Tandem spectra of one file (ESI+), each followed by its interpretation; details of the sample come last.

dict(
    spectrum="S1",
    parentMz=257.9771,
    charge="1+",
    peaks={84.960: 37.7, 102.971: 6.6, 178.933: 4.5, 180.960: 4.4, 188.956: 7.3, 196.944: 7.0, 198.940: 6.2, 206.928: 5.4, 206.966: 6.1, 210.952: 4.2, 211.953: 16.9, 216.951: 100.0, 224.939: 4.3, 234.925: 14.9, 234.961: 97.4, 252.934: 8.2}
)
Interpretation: Reads as inorganic or metal-containing ion. Retention time: 0.6 min.

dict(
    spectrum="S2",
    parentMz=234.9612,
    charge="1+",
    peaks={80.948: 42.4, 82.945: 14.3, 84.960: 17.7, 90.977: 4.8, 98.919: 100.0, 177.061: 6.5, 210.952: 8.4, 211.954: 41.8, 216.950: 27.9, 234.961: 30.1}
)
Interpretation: Reads as inorganic or metal-containing ion. Retention time: 0.6 min.

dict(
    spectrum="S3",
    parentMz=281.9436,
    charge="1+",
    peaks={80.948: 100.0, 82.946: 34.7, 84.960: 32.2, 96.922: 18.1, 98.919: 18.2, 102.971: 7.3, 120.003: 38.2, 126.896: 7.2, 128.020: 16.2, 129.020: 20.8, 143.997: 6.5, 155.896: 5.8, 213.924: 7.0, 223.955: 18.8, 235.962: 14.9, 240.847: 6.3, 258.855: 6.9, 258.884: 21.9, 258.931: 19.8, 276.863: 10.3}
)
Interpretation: Reads as inorganic or metal-containing ion. Retention time: 0.6 min.

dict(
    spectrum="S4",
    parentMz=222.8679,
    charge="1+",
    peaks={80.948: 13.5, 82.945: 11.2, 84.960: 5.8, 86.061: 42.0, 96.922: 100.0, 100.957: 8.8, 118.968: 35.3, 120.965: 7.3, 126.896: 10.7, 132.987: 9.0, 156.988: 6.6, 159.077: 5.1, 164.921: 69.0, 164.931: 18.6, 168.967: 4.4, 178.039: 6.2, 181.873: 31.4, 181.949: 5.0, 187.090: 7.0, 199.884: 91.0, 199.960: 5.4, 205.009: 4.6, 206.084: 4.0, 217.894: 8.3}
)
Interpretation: Reads as inorganic or metal-containing ion. Retention time: 0.6 min.

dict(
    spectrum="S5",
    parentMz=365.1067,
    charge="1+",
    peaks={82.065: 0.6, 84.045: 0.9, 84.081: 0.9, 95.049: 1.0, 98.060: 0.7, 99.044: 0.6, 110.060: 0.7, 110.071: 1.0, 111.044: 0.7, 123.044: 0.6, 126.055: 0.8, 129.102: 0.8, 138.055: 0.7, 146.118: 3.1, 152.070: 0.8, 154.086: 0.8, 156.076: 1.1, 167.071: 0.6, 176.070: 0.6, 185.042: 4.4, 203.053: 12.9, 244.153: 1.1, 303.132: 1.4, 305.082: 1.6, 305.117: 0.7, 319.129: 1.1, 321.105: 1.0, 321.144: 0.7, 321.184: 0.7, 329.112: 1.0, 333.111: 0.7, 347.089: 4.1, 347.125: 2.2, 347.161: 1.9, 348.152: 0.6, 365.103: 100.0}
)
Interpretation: By mass alone: 146.118 C7H16NO2+, 138.055 C7H8NO2+, 126.055 C6H8NO2+, 111.044 C6H7O2+, 110.071 C5H8N3+, 110.060 C6H8NO+, 98.060 C5H8NO+, 95.049 C6H7O+, 84.081 C5H10N+, 84.045 C4H6NO+. Retention time: 0.6 min.

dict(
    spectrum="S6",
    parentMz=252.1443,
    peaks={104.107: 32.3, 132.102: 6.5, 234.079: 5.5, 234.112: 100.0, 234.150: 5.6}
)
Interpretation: By mass alone: 132.102 C6H14NO2+, 104.107 C5H14NO+. Commonly read as 104.107 (choline), though other structures fit. Retention time: 0.6 min.

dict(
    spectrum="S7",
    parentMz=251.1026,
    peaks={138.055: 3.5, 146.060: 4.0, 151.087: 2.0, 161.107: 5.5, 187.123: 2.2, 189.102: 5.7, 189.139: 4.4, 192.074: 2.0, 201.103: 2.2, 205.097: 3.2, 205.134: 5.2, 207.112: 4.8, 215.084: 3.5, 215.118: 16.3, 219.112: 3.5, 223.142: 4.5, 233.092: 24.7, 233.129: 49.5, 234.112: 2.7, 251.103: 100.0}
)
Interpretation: Ion formula C12H15N2O4+; adduct and structure open. Retention time: 0.6 min.

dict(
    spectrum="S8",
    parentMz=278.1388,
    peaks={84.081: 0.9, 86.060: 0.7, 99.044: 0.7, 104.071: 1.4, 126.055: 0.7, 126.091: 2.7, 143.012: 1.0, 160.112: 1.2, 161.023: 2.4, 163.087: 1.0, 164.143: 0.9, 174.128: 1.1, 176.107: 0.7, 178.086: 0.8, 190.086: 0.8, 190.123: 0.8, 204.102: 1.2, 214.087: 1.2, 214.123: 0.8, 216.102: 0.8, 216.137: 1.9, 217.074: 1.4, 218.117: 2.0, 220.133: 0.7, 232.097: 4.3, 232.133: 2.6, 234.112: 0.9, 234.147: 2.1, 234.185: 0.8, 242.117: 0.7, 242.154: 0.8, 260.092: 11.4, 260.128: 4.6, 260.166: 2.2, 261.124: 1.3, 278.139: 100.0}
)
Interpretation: Ion formula C15H20NO4+; adduct and structure open. Retention time: 0.6 min.

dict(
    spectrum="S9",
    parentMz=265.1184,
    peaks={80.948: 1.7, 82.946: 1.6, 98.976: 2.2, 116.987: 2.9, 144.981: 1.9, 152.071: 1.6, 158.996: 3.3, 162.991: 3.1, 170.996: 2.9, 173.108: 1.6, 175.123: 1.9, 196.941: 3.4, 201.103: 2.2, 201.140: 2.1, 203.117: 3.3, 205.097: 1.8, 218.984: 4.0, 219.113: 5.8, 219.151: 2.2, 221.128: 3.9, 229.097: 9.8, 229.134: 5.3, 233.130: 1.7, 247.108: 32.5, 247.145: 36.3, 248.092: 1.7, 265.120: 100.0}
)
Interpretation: Ion formula C13H17N2O4+; adduct and structure open. Retention time: 0.7 min.
Peak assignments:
152.071 = C8H10NO2+
173.108 = C11H13N2+
175.123 = C11H15N2+
201.103 = C12H13N2O+
203.117 = C12H15N2O+
205.097 = C11H13N2O2+
219.113 = C12H15N2O2+
221.128 = C12H17N2O2+
229.097 = C13H13N2O2+
247.108 = C13H15N2O3+
248.092 = C13H14NO4+
265.120 = C13H17N2O4+ (precursor)

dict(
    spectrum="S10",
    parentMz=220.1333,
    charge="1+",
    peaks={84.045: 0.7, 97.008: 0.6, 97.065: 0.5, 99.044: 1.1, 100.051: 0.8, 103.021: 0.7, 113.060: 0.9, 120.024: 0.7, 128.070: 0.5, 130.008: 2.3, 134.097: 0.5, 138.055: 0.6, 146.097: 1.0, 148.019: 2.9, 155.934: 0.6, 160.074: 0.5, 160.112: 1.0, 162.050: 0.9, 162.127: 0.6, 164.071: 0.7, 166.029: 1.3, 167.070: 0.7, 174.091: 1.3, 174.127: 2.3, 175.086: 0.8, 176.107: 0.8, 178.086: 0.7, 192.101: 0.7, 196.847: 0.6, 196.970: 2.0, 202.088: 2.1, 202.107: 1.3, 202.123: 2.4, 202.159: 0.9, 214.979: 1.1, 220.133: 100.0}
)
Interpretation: Ion C13H18NO2+, likely [M+H]+ of C13H17NO2; structure open. Retention time: 0.7 min.

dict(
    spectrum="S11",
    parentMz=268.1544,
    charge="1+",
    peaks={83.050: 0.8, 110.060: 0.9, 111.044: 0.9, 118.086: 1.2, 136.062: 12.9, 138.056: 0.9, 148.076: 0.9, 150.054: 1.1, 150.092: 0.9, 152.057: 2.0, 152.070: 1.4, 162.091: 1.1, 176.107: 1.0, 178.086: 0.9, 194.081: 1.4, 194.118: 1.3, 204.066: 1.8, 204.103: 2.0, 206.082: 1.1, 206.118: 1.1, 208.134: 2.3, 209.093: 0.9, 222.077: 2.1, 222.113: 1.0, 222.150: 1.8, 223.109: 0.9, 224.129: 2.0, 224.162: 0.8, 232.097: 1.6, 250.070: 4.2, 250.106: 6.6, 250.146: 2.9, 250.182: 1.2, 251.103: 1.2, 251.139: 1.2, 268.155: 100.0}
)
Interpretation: Ion formula C14H22NO4+; adduct and structure open. A better scan would help confirm this. Retention time: 0.9 min.

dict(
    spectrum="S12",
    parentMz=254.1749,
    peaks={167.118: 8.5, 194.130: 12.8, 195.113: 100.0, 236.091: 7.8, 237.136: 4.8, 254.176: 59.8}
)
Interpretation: Best ion formula, uncertain: C14H24NO3+. This spectrum alone may not be enough to confirm it. Retention time: 1.2 min.

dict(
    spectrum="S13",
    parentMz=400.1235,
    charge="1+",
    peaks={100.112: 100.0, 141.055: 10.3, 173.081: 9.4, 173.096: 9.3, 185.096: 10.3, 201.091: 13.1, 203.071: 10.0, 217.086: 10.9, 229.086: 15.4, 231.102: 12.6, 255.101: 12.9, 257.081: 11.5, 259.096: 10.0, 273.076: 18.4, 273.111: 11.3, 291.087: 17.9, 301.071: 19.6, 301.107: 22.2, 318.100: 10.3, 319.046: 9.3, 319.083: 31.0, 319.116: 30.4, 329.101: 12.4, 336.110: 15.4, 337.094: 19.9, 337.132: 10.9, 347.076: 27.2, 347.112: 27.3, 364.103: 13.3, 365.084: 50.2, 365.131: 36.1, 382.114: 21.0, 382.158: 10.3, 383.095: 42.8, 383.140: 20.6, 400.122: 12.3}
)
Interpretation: Best ion formula, uncertain: C17H22NO10+. Retention time: 1.3 min.
Peak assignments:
141.055 = C7H9O3+
173.081 = C8H13O4+
173.096 = C12H13O+
185.096 = C13H13O+
201.091 = C13H13O2+
203.071 = C12H11O3+
217.086 = C13H13O3+
229.086 = C14H13O3+
231.102 = C14H15O3+
257.081 = C15H13O4+
259.096 = C15H15O4+
273.076 = C15H13O5+
291.087 = C15H15O6+
301.071 = C16H13O6+
319.046 = C15H11O8+
319.083 = C16H15O7+
347.076 = C17H15O8+
364.103 = C17H18NO8+
382.114 = C17H20NO9+
400.122 = C17H22NO10+ (precursor)

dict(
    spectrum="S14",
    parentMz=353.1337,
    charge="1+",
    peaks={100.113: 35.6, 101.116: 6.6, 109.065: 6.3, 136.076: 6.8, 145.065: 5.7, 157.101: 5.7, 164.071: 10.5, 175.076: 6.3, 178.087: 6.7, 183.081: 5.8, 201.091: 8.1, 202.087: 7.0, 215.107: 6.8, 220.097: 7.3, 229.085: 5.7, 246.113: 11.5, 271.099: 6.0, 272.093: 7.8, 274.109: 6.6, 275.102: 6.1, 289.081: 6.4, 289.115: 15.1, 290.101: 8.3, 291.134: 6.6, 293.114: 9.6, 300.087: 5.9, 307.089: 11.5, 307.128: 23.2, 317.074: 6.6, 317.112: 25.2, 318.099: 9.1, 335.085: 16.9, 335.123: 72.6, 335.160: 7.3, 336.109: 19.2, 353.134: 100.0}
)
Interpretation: Best ion formula, uncertain: C16H21N2O7+. A better scan would help confirm this. Retention time: 1.3 min.
Peak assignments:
100.113 = C6H14N+
109.065 = C7H9O+
136.076 = C8H10NO+
145.065 = C10H9O+
157.101 = C12H13+
164.071 = C9H10NO2+
175.076 = C11H11O2+
178.087 = C10H12NO2+
183.081 = C13H11O+
201.091 = C13H13O2+
202.087 = C12H12NO2+
215.107 = C14H15O2+
220.097 = C12H14NO3+
246.113 = C14H16NO3+
272.093 = C15H14NO4+
291.134 = C15H19N2O4+
293.114 = C14H17N2O5+
300.087 = C16H14NO5+
307.128 = C15H19N2O5+
318.099 = C16H16NO6+
335.123 = C16H19N2O6+
336.109 = C16H18NO7+
353.134 = C16H21N2O7+ (precursor)

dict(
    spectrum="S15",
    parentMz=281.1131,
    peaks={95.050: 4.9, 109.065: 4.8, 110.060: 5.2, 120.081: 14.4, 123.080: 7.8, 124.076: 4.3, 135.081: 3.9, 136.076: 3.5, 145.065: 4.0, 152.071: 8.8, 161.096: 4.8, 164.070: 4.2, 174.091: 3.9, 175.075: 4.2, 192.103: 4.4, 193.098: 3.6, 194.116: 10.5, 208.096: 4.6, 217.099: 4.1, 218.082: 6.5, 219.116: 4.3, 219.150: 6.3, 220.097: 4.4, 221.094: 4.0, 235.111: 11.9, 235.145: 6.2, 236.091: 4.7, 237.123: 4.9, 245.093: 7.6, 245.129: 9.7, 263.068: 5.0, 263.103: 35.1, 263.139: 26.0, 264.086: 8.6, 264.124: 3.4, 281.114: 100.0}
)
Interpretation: Ion C13H17N2O5+, likely [M+H]+ of C13H16N2O5; structure open. Retention time: 1.3 min.
Peak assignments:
95.050 = C6H7O+
109.065 = C7H9O+
110.060 = C6H8NO+
120.081 = C8H10N+
124.076 = C7H10NO+
135.081 = C9H11O+
136.076 = C8H10NO+
145.065 = C10H9O+
152.071 = C8H10NO2+
161.096 = C11H13O+
164.070 = C9H10NO2+
175.075 = C11H11O2+
192.103 = C11H14NO2+
193.098 = C10H13N2O2+
208.096 = C11H14NO3+
218.082 = C12H12NO3+
220.097 = C12H14NO3+
236.091 = C12H14NO4+
245.093 = C13H13N2O3+
263.103 = C13H15N2O4+
264.086 = C13H14NO5+
281.114 = C13H17N2O5+ (precursor)

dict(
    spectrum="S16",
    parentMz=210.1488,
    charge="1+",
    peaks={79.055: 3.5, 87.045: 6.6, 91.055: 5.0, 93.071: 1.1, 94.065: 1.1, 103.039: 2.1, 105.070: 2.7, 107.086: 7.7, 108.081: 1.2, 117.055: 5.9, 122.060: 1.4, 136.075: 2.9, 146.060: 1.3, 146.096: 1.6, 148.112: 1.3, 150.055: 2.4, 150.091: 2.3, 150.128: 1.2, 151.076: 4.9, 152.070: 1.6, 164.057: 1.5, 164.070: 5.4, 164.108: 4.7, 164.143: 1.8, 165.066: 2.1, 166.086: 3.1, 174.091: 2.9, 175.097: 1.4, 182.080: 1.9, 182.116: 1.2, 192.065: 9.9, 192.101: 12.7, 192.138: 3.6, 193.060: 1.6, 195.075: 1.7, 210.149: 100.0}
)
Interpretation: Ion C12H20NO2+, likely [M+H]+ of C12H19NO2; structure open. Retention time: 1.4 min.

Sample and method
Source given for the study: environmental samples
Acquired on: Q Exactive
Preparation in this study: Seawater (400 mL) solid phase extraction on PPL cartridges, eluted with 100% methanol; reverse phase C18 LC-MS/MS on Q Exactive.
Depth (m): 10
Method: C18 reverse phase, Q Exactive
Material: seawater dissolved organic matter
Setting: reef
Extract: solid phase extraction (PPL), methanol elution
Dataset: DOM samples from Aruba 2019
